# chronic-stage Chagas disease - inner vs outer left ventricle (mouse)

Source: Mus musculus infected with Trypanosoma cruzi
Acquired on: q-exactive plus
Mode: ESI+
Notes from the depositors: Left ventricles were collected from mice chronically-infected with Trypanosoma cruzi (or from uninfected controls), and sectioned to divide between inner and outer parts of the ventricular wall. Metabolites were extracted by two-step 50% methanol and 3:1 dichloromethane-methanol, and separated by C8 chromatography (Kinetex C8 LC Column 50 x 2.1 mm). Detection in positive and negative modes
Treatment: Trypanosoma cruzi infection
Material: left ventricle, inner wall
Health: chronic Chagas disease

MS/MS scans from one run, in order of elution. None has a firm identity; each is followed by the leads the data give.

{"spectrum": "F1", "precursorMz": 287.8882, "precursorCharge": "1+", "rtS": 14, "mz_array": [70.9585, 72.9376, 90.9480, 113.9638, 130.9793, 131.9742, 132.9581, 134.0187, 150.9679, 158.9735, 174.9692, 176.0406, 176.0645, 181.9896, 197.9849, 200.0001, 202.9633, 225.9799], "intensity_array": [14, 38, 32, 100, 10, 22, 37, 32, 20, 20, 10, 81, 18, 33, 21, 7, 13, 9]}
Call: Reads as inorganic or metal-containing ion.

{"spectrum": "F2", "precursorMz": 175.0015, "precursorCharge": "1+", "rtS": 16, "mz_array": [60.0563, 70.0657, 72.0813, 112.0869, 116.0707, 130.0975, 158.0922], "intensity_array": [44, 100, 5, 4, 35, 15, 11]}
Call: Tentative composition C5H4KN4O+. Another ion of the same compound would help confirm this. Some main peaks are unassigned, so the spectrum may be mixed.

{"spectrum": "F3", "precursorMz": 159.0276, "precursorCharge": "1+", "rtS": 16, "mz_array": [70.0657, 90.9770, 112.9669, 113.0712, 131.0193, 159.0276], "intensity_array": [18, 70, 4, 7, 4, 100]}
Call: Tentative composition C5H4N4NaO+. Another ion of the same compound would help confirm this.

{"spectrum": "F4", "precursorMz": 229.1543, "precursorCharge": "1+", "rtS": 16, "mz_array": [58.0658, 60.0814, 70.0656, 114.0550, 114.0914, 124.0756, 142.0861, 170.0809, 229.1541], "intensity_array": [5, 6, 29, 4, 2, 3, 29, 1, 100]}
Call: Likely Tmap, CC(C(=O)N1CCCC1C(=O)[O-])[N+](C)(C)C (C11H21N2O3, [M]+). Likely class: Carboxylic acids and derivatives.
Assigned peaks: 58.0658 = C3H8N+; 60.0814 = C3H10N+ protonated trimethylamine; 70.0656 = C4H8N+ pyrrolinium (proline/pyrrolidine immonium); 114.0550 = C5H8NO2+; 114.0914 = C6H12NO+; 124.0756 = C7H10NO+; 142.0861 = C7H12NO2+ (loss of C4H9NO); 170.0809 = C8H12NO3+ (loss of C3H9N); 229.1541 = C11H21N2O3+ (precursor)
Ranked candidates for C11H20N2O3 [M]+: Tmap, CC(C(=O)N1CCCC1C(=O)[O-])[N+](C)(C)C 0.70; something else 0.30

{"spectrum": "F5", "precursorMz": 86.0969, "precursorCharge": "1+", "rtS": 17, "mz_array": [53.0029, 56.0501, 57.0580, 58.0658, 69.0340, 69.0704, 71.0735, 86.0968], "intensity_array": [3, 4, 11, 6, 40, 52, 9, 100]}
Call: Ion C5H12N+, likely [M+H]+ of C5H11N; structure open.
Assigned peaks: 56.0501 = C3H6N+ (loss of C2H6); 58.0658 = C3H8N+ (loss of C2H4); 69.0704 = C5H9+ (loss of NH3); 86.0968 = C5H12N+ (precursor)
Ranked candidates for C5H11N [M+H]+: pentan-2-imine, CCCC(C)=N 0.15; Piperidine, C1CCNCC1 0.10; something else 0.75

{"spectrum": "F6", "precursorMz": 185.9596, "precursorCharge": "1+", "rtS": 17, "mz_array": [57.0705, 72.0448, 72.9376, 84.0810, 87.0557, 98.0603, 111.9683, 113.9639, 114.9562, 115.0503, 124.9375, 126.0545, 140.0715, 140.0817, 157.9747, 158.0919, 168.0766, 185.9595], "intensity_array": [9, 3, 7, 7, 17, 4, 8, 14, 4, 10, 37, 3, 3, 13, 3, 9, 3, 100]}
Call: No annotation.

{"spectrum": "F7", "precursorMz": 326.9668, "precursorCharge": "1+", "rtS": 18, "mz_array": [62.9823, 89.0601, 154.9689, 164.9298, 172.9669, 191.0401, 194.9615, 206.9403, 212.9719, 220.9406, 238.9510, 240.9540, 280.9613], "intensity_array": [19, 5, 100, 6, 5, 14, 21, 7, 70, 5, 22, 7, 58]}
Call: Reads as inorganic or metal-containing ion.

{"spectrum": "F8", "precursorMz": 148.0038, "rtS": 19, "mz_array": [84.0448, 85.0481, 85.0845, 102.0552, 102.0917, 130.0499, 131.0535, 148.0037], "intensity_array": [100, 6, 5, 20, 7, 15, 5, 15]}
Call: Ion formula C2H7NNaO3S+; adduct and structure open. Another ion of the same compound would help confirm this. Some main peaks are unassigned, so the spectrum may be mixed.

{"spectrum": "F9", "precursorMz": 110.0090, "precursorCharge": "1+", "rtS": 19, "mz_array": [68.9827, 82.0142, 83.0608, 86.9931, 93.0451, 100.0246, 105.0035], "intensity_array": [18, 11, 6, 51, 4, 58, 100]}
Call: Reads as magnesium adduct ion (MgC3H4NO2+).

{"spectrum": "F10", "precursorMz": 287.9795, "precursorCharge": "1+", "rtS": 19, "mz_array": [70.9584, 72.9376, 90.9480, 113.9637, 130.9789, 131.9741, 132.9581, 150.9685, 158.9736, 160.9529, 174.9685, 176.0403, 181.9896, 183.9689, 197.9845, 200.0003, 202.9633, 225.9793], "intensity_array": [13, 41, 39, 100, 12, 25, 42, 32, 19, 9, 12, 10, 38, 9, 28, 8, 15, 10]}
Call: Reads as inorganic or metal-containing ion.

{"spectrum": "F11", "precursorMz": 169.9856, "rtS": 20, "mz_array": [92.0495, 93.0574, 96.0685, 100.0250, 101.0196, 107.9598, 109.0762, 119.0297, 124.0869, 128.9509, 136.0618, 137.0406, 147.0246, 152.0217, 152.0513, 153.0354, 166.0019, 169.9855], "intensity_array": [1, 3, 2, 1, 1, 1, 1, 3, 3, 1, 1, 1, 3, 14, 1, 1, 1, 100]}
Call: Unassigned.

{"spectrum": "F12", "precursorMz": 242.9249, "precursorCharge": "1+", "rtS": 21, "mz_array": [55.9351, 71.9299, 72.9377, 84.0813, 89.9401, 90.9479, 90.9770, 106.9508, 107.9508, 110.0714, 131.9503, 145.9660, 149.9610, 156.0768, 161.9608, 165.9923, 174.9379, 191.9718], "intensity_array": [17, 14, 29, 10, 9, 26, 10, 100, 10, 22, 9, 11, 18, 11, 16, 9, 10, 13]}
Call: Reads as inorganic or metal-containing ion. This scan alone may not settle the call.

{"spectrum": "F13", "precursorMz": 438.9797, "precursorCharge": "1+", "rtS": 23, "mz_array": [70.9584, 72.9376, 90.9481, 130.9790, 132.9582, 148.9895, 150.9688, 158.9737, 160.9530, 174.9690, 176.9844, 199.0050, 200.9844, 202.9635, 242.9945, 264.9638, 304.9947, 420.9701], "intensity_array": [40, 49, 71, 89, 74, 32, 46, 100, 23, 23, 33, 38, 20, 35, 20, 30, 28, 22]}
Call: Reads as inorganic or metal-containing ion.

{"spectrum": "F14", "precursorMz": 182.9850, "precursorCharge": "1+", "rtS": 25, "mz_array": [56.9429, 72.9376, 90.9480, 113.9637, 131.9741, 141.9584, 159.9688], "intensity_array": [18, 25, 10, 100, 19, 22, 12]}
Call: Reads as inorganic or metal-containing ion.

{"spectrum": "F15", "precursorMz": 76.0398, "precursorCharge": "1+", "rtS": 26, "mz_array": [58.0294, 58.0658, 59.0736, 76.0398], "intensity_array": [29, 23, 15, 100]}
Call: Tentative composition C2H6NO2+.

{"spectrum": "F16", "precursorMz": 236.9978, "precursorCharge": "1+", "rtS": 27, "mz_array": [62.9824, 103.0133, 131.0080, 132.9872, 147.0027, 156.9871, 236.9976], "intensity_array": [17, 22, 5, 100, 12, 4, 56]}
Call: Ranked ion formulas (unconfirmed): C7H10O5PS+ 0.22; C8H10ClO4S+ 0.08.

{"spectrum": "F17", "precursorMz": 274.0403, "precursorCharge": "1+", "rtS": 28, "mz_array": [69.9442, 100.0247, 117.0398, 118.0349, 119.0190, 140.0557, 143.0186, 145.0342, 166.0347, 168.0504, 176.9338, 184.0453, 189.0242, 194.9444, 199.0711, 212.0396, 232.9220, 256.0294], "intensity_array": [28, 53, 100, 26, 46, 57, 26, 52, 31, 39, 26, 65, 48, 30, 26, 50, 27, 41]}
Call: Precursor loses H2O to 256.0294.

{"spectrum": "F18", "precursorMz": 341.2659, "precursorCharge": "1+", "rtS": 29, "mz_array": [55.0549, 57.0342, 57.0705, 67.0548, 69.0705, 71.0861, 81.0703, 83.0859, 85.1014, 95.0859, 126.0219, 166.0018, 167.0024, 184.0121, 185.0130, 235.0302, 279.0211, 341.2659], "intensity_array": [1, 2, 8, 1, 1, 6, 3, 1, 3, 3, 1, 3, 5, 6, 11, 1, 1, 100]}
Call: By mass alone: 95.0859 C7H11+, 85.1014 C6H13+, 83.0859 C6H11+, 81.0703 C6H9+, 71.0861 C5H11+, 69.0705 C5H9+, 67.0548 C5H7+, 57.0705 C4H9+, 57.0342 C3H5O+, 55.0549 C4H7+.

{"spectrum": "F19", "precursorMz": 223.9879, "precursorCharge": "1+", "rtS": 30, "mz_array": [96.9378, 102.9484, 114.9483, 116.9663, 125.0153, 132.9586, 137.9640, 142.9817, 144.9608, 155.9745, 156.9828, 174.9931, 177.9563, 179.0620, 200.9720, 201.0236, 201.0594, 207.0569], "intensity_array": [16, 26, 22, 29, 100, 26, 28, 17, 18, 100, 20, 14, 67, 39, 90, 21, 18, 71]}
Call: Reads as inorganic or metal-containing ion. This scan alone may not settle the call.

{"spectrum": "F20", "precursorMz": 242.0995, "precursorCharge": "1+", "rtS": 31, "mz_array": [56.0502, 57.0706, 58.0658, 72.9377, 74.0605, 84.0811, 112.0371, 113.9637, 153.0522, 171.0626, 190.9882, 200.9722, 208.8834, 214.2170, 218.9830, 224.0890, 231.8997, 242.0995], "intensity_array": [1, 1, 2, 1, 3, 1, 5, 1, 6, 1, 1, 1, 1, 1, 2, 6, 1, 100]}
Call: Likely pantothenic acid, CC(C)(CO)C(O)C(=O)NCCC(=O)O (C9H17NO5, [M+Na]+).
Assigned peaks: 56.0502 = C3H6N+; 57.0706 = C4H9+; 58.0658 = C3H8N+; 74.0605 = C3H8NO+; 84.0811 = C5H10N+; 112.0371 = C3H7NNaO2+; 153.0522 = C6H10NaO3+ (loss of C3H7NO2); 171.0626 = C6H12NaO4+ (loss of C3H5NO); 224.0890 = C9H15NNaO4+ (loss of H2O); 242.0995 = C9H17NNaO5+ (precursor)
Ranked candidates for C9H17NO5 [M+Na]+: pantothenic acid, CC(C)(CO)C(O)C(=O)NCCC(=O)O 0.79; something else 0.21

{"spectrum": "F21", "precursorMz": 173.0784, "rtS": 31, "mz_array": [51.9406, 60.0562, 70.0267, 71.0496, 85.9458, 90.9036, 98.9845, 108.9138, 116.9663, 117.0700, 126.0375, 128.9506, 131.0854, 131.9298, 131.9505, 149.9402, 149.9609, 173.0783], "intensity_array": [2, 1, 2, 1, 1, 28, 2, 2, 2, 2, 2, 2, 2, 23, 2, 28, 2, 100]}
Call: Reads as inorganic or metal-containing ion.

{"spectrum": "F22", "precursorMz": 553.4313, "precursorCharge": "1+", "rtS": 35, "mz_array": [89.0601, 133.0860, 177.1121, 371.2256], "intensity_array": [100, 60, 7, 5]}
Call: Ion C29H61O9+, likely [M+H]+ of C29H60O9; structure open.
Assigned peaks: 89.0601 = C4H9O2+
Ranked candidates for C29H60O9 [M+H]+: CCCCCCCCCCCC(C)OCCOCCOCCOCCOCCOCCOCCOCCO 0.14; CCCCCCCCCCCCCOCCOCCOCCOCCOCCOCCOCCOCCO 0.11; something else 0.75

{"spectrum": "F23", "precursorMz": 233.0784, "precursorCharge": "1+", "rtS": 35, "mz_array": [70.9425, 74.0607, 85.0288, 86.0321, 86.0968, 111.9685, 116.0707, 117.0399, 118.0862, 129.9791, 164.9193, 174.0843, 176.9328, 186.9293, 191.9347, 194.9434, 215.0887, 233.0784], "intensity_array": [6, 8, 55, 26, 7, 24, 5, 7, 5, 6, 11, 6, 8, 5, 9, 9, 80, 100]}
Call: Tentative composition C11H14NaO4+. This spectrum alone may not be enough to confirm it.

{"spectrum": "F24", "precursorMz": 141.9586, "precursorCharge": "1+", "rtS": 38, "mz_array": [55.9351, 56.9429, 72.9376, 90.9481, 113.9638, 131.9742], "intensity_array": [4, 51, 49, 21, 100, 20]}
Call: Reads as inorganic or metal-containing ion.

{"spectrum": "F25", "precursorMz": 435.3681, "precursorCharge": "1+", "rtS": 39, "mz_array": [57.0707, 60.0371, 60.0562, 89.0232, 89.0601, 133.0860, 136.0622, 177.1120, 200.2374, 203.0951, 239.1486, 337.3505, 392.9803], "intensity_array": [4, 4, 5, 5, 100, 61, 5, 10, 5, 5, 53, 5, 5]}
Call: [M+H]+ of C24H50O6; a weak lead is CCCCCCCCCCCCCCOCCOCCOCCOCCOCCO or something close to it.
Assigned peaks: 57.0707 = C4H9+; 89.0232 = C3H5O3+; 239.1486 = C10H23O6+
Ranked candidates for C24H50O6 [M+H]+: CCCCCCCCCCCCCCOCCOCCOCCOCCOCCO 0.32; CCCCCCCCCCCCC(C)OCCOCCOCCOCCOCCO (in silico) 0.03; something else 0.65
